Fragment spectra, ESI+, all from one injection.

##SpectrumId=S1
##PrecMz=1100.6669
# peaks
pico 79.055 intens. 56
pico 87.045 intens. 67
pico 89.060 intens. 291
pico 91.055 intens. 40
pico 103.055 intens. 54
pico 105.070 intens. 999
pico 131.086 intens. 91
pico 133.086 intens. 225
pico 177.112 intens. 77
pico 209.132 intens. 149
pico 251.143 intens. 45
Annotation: Fragments with one fitting formula: 133.086 C6H13O3+, 131.086 C10H11+, 105.070 C8H9+, 103.055 C8H7+, 89.060 C4H9O2+, 87.045 C4H7O2+, 79.055 C6H7+. Possible markers: 133.086 (polyethylene glycol unit), 89.060 (polyethylene glycol unit). Collision energy 27.5.

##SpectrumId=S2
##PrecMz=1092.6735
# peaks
pico 87.045 intens. 303 [C4H7O2+]
pico 89.060 intens. 999 [C4H9O2+ (*CCOCCO)]
pico 107.071 intens. 46 [C4H11O3+ (*OCCOCCO)]
pico 117.091 intens. 50 [C6H13O2+]
pico 131.070 intens. 84 [C6H11O3+]
pico 133.086 intens. 678 [C6H13O3+ (*CCOCCOCCO)]
pico 175.096 intens. 60 [C8H15O4+]
pico 177.112 intens. 229 [C8H17O4+ (*CCOCCOCCOCCO)]
Annotation: Likely OCCOCCOCCOCCOCCOCCOCCOCCOCCOCCOCCOCCOCCOCCOCCOCCOCCOCCOCCOCCOCCOCCOCCOCCO (C48H98O25, [M+NH4]+). Collision energy 27.5.
Candidates for C48H98O25 [M+NH4]+, with the chance of each: OCCOCCOCCOCCOCCOCCOCCOCCOCCOCCOCCOCCOCCOCCOCCOCCOCCOCCOCCOCCOCCOCCOCCOCCO, p=0.71 | none of these, p=0.29

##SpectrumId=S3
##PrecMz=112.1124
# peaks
pico 55.055 intens. 106 [C4H7+ loss of C3H7N]
pico 56.050 intens. 40 [C3H6N+ loss of C4H8]
pico 69.034 intens. 40
pico 70.030 intens. 264
pico 70.066 intens. 139 [C4H8N+ loss of C3H6]
pico 84.081 intens. 999 [C5H10N+ loss of C2H4]
pico 95.024 intens. 55
pico 96.009 intens. 169
pico 112.112 intens. 855 [precursor]
Annotation: Ion formula probably C7H14N+. The call may need more than this one scan. Collision energy 27.5.
Candidates for C7H14N [M]+, with the chance of each: 4-azoniaspiro[3.4]octane, C1CC[N+]2(C1)CCC2, p=0.11 | none of these, p=0.89

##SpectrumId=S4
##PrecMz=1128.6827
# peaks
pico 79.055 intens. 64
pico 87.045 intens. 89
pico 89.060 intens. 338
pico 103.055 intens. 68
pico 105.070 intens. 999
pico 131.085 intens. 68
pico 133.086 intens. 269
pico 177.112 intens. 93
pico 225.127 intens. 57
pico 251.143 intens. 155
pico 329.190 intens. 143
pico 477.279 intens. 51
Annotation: Fragments with one fitting formula: 133.086 C6H13O3+, 131.085 C10H11+, 105.070 C8H9+, 103.055 C8H7+, 89.060 C4H9O2+, 87.045 C4H7O2+, 79.055 C6H7+. Possible markers: 133.086 (polyethylene glycol unit), 89.060 (polyethylene glycol unit). Collision energy 27.5.

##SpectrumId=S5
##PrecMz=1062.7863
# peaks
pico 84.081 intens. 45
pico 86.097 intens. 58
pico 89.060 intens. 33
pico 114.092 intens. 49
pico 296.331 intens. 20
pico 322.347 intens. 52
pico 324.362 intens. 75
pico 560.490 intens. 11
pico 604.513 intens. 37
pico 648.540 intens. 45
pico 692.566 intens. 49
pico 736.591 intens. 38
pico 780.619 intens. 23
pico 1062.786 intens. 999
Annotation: Fragments with one fitting formula: 114.092 C6H12NO+, 89.060 C4H9O2+, 86.097 C5H12N+, 84.081 C5H10N+. Possible markers: 89.060 (polyethylene glycol unit), 86.097 (leucine or isoleucine immonium), 84.081 (lysine or pipecolate immonium). Collision energy 27.5.

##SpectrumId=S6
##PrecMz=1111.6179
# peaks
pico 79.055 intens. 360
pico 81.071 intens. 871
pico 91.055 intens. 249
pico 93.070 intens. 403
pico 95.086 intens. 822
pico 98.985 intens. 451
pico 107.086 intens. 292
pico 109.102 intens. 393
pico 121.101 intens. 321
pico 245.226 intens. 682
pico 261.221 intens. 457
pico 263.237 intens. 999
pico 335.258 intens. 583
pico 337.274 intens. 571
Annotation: Fragments with one fitting formula: 121.101 C9H13+, 109.102 C8H13+, 107.086 C8H11+, 95.086 C7H11+, 93.070 C7H9+, 91.055 C7H7+, 81.071 C6H9+, 79.055 C6H7+. Possible markers: 91.055 (benzyl or tropylium). Collision energy 27.5.

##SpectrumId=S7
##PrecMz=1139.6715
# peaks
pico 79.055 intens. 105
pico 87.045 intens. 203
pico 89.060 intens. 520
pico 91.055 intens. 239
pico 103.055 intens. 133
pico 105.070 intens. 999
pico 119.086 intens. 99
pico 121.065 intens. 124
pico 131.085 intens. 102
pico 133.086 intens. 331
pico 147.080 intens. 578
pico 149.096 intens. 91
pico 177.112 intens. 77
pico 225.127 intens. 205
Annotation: Fragments with one fitting formula: 149.096 C10H13O+, 133.086 C6H13O3+, 131.085 C10H11+, 121.065 C8H9O+, 119.086 C9H11+, 105.070 C8H9+, 103.055 C8H7+, 91.055 C7H7+, 89.060 C4H9O2+, 87.045 C4H7O2+, 79.055 C6H7+. Possible markers: 133.086 (polyethylene glycol unit), 91.055 (benzyl or tropylium), 89.060 (polyethylene glycol unit). Collision energy 27.5.

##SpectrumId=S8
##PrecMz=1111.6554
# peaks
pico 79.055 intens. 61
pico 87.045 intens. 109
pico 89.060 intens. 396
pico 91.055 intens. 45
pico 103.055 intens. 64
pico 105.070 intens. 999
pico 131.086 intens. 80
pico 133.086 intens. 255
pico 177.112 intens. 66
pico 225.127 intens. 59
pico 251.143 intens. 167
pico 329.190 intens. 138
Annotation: Fragments with one fitting formula: 133.086 C6H13O3+, 131.086 C10H11+, 105.070 C8H9+, 103.055 C8H7+, 89.060 C4H9O2+, 87.045 C4H7O2+, 79.055 C6H7+. Possible markers: 133.086 (polyethylene glycol unit), 89.060 (polyethylene glycol unit). Collision energy 27.5.

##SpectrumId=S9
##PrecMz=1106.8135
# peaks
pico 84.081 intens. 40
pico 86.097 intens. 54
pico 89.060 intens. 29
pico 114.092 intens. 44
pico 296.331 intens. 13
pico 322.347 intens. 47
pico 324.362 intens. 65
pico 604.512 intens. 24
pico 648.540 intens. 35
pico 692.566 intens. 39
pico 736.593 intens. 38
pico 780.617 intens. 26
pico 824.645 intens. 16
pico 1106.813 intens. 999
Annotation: Fragments with one fitting formula: 114.092 C6H12NO+, 89.060 C4H9O2+, 86.097 C5H12N+, 84.081 C5H10N+. Possible markers: 89.060 (polyethylene glycol unit), 86.097 (leucine or isoleucine immonium), 84.081 (lysine or pipecolate immonium). Collision energy 27.5.

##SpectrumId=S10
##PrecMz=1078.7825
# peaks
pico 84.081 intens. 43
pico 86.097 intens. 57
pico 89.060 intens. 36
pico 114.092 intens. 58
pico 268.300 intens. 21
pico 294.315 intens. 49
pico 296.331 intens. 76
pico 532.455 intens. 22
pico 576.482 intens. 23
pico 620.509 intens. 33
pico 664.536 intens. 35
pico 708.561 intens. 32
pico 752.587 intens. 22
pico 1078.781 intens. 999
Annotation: Fragments with one fitting formula: 114.092 C6H12NO+, 89.060 C4H9O2+, 86.097 C5H12N+, 84.081 C5H10N+. Possible markers: 89.060 (polyethylene glycol unit), 86.097 (leucine or isoleucine immonium), 84.081 (lysine or pipecolate immonium). Collision energy 27.5.

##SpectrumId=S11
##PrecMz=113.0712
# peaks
pico 54.035 intens. 243 [C3H4N+ loss of C2H5NO]
pico 67.055 intens. 80
pico 70.030 intens. 174 [C3H4NO+ loss of C2H5N]
pico 70.066 intens. 183 [C4H8N+ loss of HNCO]
pico 71.941 intens. 169
pico 72.082 intens. 104
pico 72.938 intens. 247
pico 81.045 intens. 195 [C4H5N2+ loss of CH4O]
pico 83.061 intens. 999 [C4H7N2+ loss of CH2O]
pico 90.948 intens. 118
pico 95.061 intens. 115 [C5H7N2+ loss of H2O]
pico 96.009 intens. 117
pico 96.081 intens. 156
pico 113.071 intens. 216 [precursor]
Annotation: Likely formula C5H8N2O ([M+H]+, ion C5H9N2O+). Collision energy 27.5.

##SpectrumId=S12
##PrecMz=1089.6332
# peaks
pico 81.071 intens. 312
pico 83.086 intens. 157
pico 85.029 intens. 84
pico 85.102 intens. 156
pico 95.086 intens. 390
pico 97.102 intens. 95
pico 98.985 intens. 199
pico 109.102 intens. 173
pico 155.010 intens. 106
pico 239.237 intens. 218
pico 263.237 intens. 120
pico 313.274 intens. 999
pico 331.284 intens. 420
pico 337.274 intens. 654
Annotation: Fragments with one fitting formula: 109.102 C8H13+, 97.102 C7H13+, 95.086 C7H11+, 85.102 C6H13+, 85.029 C4H5O2+, 83.086 C6H11+, 81.071 C6H9+. Collision energy 27.5.

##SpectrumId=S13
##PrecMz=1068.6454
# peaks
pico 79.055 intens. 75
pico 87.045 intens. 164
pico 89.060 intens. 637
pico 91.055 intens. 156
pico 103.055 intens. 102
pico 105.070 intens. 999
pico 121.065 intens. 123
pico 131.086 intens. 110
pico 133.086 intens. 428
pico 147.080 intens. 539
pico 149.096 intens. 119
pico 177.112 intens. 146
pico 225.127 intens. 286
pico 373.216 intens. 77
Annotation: Fragments with one fitting formula: 149.096 C10H13O+, 133.086 C6H13O3+, 131.086 C10H11+, 121.065 C8H9O+, 105.070 C8H9+, 103.055 C8H7+, 91.055 C7H7+, 89.060 C4H9O2+, 87.045 C4H7O2+, 79.055 C6H7+. Possible markers: 133.086 (polyethylene glycol unit), 91.055 (benzyl or tropylium), 89.060 (polyethylene glycol unit). Collision energy 27.5.

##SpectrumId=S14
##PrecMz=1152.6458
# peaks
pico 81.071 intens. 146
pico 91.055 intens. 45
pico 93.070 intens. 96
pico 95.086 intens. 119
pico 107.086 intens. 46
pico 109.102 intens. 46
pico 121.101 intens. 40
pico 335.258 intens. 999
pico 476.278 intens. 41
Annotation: Fragments with one fitting formula: 95.086 C7H11+, 93.070 C7H9+, 81.071 C6H9+. Collision energy 27.5.

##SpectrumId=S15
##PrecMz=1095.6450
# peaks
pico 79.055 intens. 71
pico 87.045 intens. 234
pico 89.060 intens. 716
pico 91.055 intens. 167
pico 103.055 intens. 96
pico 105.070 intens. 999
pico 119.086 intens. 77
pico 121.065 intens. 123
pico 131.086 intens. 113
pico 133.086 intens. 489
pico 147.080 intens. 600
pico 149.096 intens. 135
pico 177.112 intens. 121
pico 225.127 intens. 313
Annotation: Fragments with one fitting formula: 149.096 C10H13O+, 133.086 C6H13O3+, 131.086 C10H11+, 121.065 C8H9O+, 119.086 C9H11+, 105.070 C8H9+, 103.055 C8H7+, 91.055 C7H7+, 89.060 C4H9O2+, 87.045 C4H7O2+, 79.055 C6H7+. Possible markers: 133.086 (polyethylene glycol unit), 91.055 (benzyl or tropylium), 89.060 (polyethylene glycol unit). Collision energy 27.5.

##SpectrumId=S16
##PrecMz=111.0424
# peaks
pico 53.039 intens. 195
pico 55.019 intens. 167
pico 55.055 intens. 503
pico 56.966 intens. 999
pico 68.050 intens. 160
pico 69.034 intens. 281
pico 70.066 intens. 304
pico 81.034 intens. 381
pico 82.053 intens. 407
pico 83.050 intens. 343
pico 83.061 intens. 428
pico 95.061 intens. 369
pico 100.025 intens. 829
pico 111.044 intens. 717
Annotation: Fragments with one fitting formula: 69.034 C4H5O+. Collision energy 27.5.

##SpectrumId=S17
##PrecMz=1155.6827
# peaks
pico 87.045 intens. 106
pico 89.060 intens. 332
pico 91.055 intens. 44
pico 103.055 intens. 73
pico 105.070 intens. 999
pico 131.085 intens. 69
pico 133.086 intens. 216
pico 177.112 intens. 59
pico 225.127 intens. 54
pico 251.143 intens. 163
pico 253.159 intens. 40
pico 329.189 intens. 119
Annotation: Fragments with one fitting formula: 133.086 C6H13O3+, 131.085 C10H11+, 105.070 C8H9+, 103.055 C8H7+, 89.060 C4H9O2+, 87.045 C4H7O2+. Possible markers: 133.086 (polyethylene glycol unit), 89.060 (polyethylene glycol unit). Collision energy 27.5.

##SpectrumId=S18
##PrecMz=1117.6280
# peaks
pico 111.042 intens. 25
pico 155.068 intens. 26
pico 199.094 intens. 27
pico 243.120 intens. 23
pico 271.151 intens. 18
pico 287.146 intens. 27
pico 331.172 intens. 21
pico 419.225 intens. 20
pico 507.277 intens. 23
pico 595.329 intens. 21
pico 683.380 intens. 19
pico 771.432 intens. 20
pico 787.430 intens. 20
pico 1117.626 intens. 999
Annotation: No confident match or formula. Collision energy 27.5.

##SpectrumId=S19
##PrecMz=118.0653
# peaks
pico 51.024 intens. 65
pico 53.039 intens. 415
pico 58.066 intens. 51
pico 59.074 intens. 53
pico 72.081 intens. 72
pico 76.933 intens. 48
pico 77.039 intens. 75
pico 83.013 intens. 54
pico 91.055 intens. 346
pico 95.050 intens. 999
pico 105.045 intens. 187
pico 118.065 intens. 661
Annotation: Ion formula probably C8H8N+. Collision energy 27.5.

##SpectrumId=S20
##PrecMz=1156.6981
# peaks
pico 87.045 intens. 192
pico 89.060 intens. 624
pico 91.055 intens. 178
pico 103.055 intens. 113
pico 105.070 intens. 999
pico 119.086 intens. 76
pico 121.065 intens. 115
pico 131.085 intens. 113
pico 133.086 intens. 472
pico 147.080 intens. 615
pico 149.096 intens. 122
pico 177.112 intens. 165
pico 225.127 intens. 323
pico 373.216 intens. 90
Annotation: Fragments with one fitting formula: 133.086 C6H13O3+, 131.085 C10H11+, 121.065 C8H9O+, 119.086 C9H11+, 105.070 C8H9+, 103.055 C8H7+, 91.055 C7H7+, 89.060 C4H9O2+, 87.045 C4H7O2+. Possible markers: 133.086 (polyethylene glycol unit), 91.055 (benzyl or tropylium), 89.060 (polyethylene glycol unit). Collision energy 27.5.

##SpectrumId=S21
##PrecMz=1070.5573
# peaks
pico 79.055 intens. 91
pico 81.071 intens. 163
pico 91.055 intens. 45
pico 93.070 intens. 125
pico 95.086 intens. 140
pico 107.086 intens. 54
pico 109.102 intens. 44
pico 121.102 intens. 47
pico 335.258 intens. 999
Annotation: Fragments with one fitting formula: 107.086 C8H11+, 95.086 C7H11+, 93.070 C7H9+, 81.071 C6H9+, 79.055 C6H7+. Collision energy 27.5.

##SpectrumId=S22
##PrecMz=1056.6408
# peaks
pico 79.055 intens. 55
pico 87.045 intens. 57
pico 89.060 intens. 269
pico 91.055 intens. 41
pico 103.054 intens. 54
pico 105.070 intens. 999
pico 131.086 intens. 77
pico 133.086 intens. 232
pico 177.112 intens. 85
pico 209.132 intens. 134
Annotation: Fragments with one fitting formula: 133.086 C6H13O3+, 131.086 C10H11+, 105.070 C8H9+, 103.054 C8H7+, 89.060 C4H9O2+, 87.045 C4H7O2+, 79.055 C6H7+. Possible markers: 133.086 (polyethylene glycol unit), 89.060 (polyethylene glycol unit). Collision energy 27.5.

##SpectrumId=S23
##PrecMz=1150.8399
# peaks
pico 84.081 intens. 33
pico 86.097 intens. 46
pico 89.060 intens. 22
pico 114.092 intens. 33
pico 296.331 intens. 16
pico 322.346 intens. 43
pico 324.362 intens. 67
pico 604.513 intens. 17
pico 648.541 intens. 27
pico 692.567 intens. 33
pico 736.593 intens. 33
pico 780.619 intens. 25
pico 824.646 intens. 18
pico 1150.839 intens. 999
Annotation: Fragments with one fitting formula: 114.092 C6H12NO+, 89.060 C4H9O2+, 86.097 C5H12N+, 84.081 C5H10N+. Possible markers: 89.060 (polyethylene glycol unit), 86.097 (leucine or isoleucine immonium), 84.081 (lysine or pipecolate immonium). Collision energy 27.5.

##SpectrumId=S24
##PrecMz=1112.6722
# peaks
pico 79.055 intens. 82 [C6H7+]
pico 87.045 intens. 183 [C4H7O2+]
pico 89.060 intens. 639 [C4H9O2+]
pico 91.055 intens. 174 [C7H7+]
pico 103.055 intens. 107 [C8H7+]
pico 105.070 intens. 999 [C8H9+]
pico 121.065 intens. 121 [C8H9O+]
pico 131.086 intens. 109 [C10H11+]
pico 133.086 intens. 480 [C6H13O3+]
pico 147.080 intens. 566 [C10H11O+]
pico 149.096 intens. 118 [C10H13O+]
pico 177.112 intens. 168 [C8H17O4+]
pico 225.127 intens. 314 [C16H17O+]
pico 373.216 intens. 88
Annotation: Ion formula probably C58H98NO19+. Collision energy 27.5.

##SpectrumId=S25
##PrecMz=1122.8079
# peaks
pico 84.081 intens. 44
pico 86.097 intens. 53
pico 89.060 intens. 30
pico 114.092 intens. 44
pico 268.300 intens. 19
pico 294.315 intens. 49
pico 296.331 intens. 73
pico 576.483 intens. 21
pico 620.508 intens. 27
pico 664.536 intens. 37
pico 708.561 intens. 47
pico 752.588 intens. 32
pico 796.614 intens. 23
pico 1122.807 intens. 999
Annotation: Fragments with one fitting formula: 114.092 C6H12NO+, 89.060 C4H9O2+, 86.097 C5H12N+, 84.081 C5H10N+. Possible markers: 89.060 (polyethylene glycol unit), 86.097 (leucine or isoleucine immonium), 84.081 (lysine or pipecolate immonium). Collision energy 27.5.

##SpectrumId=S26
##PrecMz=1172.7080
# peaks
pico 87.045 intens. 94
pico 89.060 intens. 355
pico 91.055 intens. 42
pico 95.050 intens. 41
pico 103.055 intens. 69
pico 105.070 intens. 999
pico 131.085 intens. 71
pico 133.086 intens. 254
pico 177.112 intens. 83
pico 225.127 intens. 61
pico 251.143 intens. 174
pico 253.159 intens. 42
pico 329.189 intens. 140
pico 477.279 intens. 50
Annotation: Fragments with one fitting formula: 133.086 C6H13O3+, 131.085 C10H11+, 105.070 C8H9+, 103.055 C8H7+, 89.060 C4H9O2+, 87.045 C4H7O2+. Possible markers: 133.086 (polyethylene glycol unit), 89.060 (polyethylene glycol unit). Collision energy 27.5.

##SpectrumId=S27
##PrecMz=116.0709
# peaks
pico 70.066 intens. 999 [C4H8N+ pyrrolinium (proline/pyrrolidine immonium)]
pico 116.071 intens. 67 [precursor]
Annotation: Likely Proline, O=C(O)C1CCCN1 (C5H9NO2, [M+H]+). Class: Carboxylic acids and derivatives. Collision energy 27.5.
Candidates for C5H9NO2 [M+H]+, with the chance of each: Proline, O=C(O)C1CCCN1, p=0.89 | none of these, p=0.11

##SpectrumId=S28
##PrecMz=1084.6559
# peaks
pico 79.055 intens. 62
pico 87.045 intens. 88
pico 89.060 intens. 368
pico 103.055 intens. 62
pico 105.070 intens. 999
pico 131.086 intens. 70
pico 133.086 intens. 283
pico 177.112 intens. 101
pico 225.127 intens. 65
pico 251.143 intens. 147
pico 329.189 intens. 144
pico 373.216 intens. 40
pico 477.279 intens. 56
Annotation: Fragments with one fitting formula: 133.086 C6H13O3+, 131.086 C10H11+, 105.070 C8H9+, 103.055 C8H7+, 89.060 C4H9O2+, 87.045 C4H7O2+, 79.055 C6H7+. Possible markers: 133.086 (polyethylene glycol unit), 89.060 (polyethylene glycol unit). Collision energy 27.5.

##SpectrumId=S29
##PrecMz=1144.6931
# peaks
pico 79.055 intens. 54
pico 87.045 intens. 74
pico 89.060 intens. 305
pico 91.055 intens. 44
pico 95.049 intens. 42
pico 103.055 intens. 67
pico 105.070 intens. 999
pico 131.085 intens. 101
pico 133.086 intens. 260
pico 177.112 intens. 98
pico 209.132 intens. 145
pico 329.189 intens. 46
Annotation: Fragments with one fitting formula: 133.086 C6H13O3+, 131.085 C10H11+, 105.070 C8H9+, 103.055 C8H7+, 89.060 C4H9O2+, 87.045 C4H7O2+, 79.055 C6H7+. Possible markers: 133.086 (polyethylene glycol unit), 89.060 (polyethylene glycol unit). Collision energy 27.5.

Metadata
Study organism: Cucurbita moschata
Acquired on: Q Exactive
Data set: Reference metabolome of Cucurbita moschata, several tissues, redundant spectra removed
